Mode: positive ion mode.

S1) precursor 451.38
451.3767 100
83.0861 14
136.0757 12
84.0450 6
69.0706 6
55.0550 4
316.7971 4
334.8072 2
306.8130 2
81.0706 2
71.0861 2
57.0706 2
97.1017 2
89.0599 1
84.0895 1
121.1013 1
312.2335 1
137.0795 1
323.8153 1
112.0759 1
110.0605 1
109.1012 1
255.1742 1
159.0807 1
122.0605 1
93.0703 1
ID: Small ions: 84.0450 C4H6NO+, 83.0861 C6H11+, 69.0706 C5H9+. Often a marker: 84.0450 (glutamate or glutamine fragment); isomers are possible. No formula scored well. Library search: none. Retention time: 9.3 min.

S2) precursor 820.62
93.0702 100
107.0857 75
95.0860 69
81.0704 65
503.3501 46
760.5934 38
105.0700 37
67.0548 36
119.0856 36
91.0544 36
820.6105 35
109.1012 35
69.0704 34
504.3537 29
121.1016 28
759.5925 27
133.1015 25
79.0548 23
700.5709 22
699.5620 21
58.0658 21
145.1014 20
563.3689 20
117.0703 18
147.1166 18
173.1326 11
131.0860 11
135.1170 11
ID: Small ions: 107.0857 C8H11+, 95.0860 C7H11+, 93.0702 C7H9+. No formula scored well. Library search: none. Retention time: 10.3 min.

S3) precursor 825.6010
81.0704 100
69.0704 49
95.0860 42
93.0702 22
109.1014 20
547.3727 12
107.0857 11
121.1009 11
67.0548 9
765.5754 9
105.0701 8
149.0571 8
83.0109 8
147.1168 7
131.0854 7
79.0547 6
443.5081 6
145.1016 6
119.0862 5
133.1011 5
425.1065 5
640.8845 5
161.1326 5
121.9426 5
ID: Small ions: 95.0860 C7H11+, 81.0704 C6H9+, 69.0704 C5H9+. No formula scored well. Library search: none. Retention time: 10.9 min.

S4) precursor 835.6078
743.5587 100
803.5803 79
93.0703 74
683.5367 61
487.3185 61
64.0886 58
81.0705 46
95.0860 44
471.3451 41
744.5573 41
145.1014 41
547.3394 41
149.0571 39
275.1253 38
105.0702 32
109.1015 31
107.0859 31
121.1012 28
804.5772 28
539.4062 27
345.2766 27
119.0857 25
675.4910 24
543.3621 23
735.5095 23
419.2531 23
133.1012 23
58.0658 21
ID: Small ions: 95.0860 C7H11+, 93.0703 C7H9+, 81.0705 C6H9+. No formula scored well. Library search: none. Retention time: 10.0 min.

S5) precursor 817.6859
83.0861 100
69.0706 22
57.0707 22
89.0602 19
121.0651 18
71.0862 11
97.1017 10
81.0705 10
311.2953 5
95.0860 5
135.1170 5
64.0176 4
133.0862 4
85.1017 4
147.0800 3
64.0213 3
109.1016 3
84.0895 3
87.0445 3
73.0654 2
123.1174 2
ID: Small ions: 83.0861 C6H11+, 69.0706 C5H9+, 57.0707 C4H9+. No formula scored well. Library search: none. Retention time: 9.3 min.

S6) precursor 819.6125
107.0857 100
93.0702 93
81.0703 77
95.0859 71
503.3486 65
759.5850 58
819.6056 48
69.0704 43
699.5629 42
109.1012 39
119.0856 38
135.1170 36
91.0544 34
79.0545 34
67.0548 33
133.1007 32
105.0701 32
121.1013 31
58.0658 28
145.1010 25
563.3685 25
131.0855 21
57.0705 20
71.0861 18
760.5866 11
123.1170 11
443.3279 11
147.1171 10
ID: Small ions: 107.0857 C8H11+, 93.0702 C7H9+, 81.0703 C6H9+. No formula scored well. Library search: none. Retention time: 10.3 min.

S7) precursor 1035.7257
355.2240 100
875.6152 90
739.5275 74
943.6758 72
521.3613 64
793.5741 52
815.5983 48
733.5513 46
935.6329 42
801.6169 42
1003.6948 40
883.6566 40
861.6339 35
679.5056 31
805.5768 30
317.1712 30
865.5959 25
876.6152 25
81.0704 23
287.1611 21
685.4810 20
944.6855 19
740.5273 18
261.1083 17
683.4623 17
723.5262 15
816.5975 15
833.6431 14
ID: Small ions: 81.0704 C6H9+. No formula scored well. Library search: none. Retention time: 10.3 min.

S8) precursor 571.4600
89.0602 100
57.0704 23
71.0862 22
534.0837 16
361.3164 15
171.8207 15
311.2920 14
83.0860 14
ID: Small ions: 89.0602 C4H9O2+, 71.0862 C5H11+, 57.0704 C4H9+. Often a marker: 89.0602 (polyethylene glycol unit); isomers are possible. No formula scored well. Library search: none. Retention time: 9.3 min.

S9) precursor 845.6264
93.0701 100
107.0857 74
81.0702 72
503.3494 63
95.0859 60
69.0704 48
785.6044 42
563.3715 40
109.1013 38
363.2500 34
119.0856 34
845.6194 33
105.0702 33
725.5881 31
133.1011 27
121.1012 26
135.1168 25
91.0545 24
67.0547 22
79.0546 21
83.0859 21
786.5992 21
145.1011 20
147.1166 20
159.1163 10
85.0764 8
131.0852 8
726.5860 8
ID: Small ions: 107.0857 C8H11+, 93.0701 C7H9+, 81.0702 C6H9+. No formula scored well. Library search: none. Retention time: 10.3 min.

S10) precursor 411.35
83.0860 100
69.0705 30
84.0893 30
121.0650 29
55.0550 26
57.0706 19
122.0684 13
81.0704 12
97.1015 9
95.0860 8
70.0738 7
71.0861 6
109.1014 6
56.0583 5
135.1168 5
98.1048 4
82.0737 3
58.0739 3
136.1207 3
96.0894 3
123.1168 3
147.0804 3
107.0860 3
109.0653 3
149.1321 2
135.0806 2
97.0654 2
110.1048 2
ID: Small ions: 121.0650 C8H9O+, 83.0860 C6H11+, 69.0705 C5H9+. No formula scored well. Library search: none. Retention time: 9.3 min.

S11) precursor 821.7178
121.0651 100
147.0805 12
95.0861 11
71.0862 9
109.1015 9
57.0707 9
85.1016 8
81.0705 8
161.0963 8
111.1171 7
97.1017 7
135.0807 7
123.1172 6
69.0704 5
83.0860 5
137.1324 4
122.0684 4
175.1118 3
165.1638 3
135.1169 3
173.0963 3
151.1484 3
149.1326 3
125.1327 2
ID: Small ions: 121.0651 C8H9O+, 95.0861 C7H11+, 71.0862 C5H11+. No formula scored well. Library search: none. Retention time: 9.4 min.

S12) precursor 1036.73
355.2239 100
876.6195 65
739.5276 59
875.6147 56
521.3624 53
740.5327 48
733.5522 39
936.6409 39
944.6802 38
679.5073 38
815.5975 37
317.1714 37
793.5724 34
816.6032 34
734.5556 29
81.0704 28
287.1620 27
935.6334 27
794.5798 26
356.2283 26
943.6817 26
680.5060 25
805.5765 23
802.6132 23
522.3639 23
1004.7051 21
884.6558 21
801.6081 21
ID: Small ions: 81.0704 C6H9+. No formula scored well. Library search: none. Retention time: 10.3 min.

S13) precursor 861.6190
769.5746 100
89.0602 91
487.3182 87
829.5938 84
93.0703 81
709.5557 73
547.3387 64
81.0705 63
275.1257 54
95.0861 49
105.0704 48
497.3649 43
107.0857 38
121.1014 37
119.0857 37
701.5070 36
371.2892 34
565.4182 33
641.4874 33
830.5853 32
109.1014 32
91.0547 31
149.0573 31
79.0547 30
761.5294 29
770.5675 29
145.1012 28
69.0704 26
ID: Small ions: 93.0703 C7H9+, 89.0602 C4H9O2+, 81.0705 C6H9+. Often a marker: 89.0602 (polyethylene glycol unit); isomers are possible. No formula scored well. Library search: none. Retention time: 10.0 min.

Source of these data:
Sample origin: Euphorbiaceae
Mass spectrometer: Q-Exactive Plus
Preparation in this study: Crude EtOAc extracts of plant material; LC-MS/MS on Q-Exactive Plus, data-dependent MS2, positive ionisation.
Method: Q-Exactive Plus, ddMS2, positive mode
Material: plant crude extract
Setting: New Caledonia
Extract: ethyl acetate
Project: New Caledonian Euphorbiaceae part2
MassIVE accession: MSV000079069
